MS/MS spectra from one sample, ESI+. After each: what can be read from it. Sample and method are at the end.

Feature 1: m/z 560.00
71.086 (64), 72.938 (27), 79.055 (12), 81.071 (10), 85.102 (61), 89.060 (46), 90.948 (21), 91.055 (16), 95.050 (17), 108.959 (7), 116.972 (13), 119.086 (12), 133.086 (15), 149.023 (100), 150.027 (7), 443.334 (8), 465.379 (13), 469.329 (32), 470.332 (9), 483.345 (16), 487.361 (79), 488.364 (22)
Low-mass fragments fit 133.086 C6H13O3+, 119.086 C9H11+, 95.050 C6H7O+, 91.055 C7H7+, 89.060 C4H9O2+, 85.102 C6H13+, 81.071 C6H9+, 79.055 C6H7+. Often a marker: 133.086 (polyethylene glycol unit), 91.055 (benzyl or tropylium), 89.060 (polyethylene glycol unit); isomers are possible. tR 2490 s.

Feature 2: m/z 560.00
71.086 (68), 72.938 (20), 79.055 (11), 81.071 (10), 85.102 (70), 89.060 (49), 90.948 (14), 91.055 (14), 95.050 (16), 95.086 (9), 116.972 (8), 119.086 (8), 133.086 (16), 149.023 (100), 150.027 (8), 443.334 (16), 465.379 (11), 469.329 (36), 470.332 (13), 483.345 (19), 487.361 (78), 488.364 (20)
Low-mass fragments fit 133.086 C6H13O3+, 119.086 C9H11+, 95.086 C7H11+, 95.050 C6H7O+, 91.055 C7H7+, 89.060 C4H9O2+, 85.102 C6H13+, 81.071 C6H9+, 79.055 C6H7+. Often a marker: 133.086 (polyethylene glycol unit), 89.060 (polyethylene glycol unit); isomers are possible. tR 2492 s.

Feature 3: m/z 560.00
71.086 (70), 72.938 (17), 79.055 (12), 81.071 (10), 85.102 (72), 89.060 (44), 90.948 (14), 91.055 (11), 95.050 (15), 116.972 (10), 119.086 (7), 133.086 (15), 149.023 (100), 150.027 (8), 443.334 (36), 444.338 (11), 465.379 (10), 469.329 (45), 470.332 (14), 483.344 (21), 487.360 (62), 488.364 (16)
Low-mass fragments fit 133.086 C6H13O3+, 119.086 C9H11+, 95.050 C6H7O+, 91.055 C7H7+, 89.060 C4H9O2+, 85.102 C6H13+, 81.071 C6H9+, 79.055 C6H7+, 71.086 C5H11+. Often a marker: 133.086 (polyethylene glycol unit), 89.060 (polyethylene glycol unit); isomers are possible. tR 2493 s.

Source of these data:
Instrument: Q Exactive
Run type: blank
Study: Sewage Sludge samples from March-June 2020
